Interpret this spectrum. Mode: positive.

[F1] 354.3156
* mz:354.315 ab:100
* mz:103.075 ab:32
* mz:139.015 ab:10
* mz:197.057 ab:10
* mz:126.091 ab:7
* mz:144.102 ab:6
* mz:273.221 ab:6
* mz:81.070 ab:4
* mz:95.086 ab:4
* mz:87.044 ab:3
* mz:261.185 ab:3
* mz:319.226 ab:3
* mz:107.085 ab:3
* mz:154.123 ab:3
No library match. Formula: undetermined. Low-mass fragments fit 144.102 C7H14NO2+, 126.091 C7H12NO+, 103.075 C5H11O2+. It comes off at 9.9 min.

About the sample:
Source given for the study: environmental samples
Instrument: Q Exactive
Study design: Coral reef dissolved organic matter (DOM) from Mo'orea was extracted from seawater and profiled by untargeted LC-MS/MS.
Method: Q Exactive LC-MS/MS, PPL extract
Setting: coral reef, Mo'orea
Material: seawater DOM (PPL extract)
Data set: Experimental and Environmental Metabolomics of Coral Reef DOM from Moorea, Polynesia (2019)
